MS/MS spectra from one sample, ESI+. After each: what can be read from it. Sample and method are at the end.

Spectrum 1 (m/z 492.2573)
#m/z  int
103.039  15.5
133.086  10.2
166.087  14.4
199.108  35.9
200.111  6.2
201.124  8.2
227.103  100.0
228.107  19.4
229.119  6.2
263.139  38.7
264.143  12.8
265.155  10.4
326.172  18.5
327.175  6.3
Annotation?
By mass alone: 166.087 C9H12NO2+, 133.086 C6H13O3+, 103.039 C4H7O3+. Observed at 2.6 min.

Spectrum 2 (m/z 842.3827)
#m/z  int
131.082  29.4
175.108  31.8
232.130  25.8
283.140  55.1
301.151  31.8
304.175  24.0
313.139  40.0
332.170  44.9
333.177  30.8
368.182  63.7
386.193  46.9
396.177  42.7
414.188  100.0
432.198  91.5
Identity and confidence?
By mass alone: 131.082 C5H11N2O2+. Observed at 2.7 min.

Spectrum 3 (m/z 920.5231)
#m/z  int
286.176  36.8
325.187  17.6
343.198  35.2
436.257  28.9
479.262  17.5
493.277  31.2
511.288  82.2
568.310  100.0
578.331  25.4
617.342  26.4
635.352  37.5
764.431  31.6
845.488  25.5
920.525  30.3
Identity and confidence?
No annotation. Observed at 2.8 min.

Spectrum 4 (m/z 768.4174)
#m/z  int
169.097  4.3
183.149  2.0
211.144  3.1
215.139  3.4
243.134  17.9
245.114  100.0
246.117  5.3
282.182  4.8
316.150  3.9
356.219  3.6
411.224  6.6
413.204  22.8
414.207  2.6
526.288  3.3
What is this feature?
Best ion formula, uncertain: C35H58N7O12+. Observed at 2.9 min.
Annotated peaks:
- 169.097: C8H13N2O2+
- 243.134: C11H19N2O4+
- 245.114: C10H17N2O5+
- 282.182: C14H24N3O3+

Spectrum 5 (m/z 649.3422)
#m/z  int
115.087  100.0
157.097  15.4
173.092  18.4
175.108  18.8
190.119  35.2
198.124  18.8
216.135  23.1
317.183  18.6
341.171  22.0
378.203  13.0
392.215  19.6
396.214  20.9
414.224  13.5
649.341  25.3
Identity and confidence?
Tentative formulas, best first: C27H49N6O12+ 0.29. By mass alone: 173.092 C7H13N2O3+, 157.097 C7H13N2O2+, 115.087 C5H11N2O+. Observed at 3.0 min.

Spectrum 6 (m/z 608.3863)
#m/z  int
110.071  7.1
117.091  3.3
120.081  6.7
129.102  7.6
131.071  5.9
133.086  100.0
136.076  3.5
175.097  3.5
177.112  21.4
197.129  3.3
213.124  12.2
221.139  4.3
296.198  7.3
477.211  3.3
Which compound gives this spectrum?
[M+NH4]+ of C26H54O14, probably HO-PEG13-OH, OCCOCCOCCOCCOCCOCCOCCOCCOCCOCCOCCOCCOCCO. Likely class: Organooxygen compounds. Observed at 3.0 min.
Possible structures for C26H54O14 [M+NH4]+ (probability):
- HO-PEG13-OH, OCCOCCOCCOCCOCCOCCOCCOCCOCCOCCOCCOCCOCCO, p=0.86
- other, p=0.14
Annotated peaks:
- 131.071: C6H11O3+
- 133.086: C6H13O3+
- 177.112: C8H17O4+
- 221.139: C10H21O5+

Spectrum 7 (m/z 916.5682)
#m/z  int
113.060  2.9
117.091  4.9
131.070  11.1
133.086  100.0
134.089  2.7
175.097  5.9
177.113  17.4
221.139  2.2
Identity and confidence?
Likely formula C40H82O21 ([M+NH4]+, ion C40H86NO21+). Observed at 3.6 min.
Possible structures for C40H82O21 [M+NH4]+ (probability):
- OCCOCCOCCOCCOCCOCCOCCOCCOCCOCCOCCOCCOCCOCCOCCOCCOCCOCCOCCOCCO, p=0.46
- other, p=0.54
Annotated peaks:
- 117.091: C6H13O2+
- 131.070: C6H11O3+
- 133.086: C6H13O3+
- 175.097: C8H15O4+
- 177.113: C8H17O4+

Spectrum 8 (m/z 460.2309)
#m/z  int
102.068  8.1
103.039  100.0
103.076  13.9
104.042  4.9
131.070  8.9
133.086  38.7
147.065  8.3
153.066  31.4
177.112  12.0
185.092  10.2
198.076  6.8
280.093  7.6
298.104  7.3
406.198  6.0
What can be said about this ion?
Best ion formula, uncertain: C20H34N3O9+. Another ion of the same compound would help confirm this. Observed at 3.6 min.
Annotated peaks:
- 103.039: C4H7O3+
- 103.076: C5H11O2+
- 131.070: C6H11O3+
- 133.086: C6H13O3+
- 147.065: C6H11O4+
- 153.066: C7H9N2O2+
- 177.112: C8H17O4+
- 185.092: C8H13N2O3+
- 198.076: C9H12NO4+
- 298.104: C12H16N3O6+
- 406.198: C20H28N3O6+

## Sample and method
Organism: Paraburkholderia sp. GV068
MS platform: Q Exactive
Run details: strain: Paraburkholderia sp. GV068; method: C18 reverse phase, positive mode, Q Exactive; extract: methanol-water (1:1); material: culture supernatant; medium: R2A
Title: Populus trees 153 microbial isolates
Keywords: Populus tree, Plant-microbiome
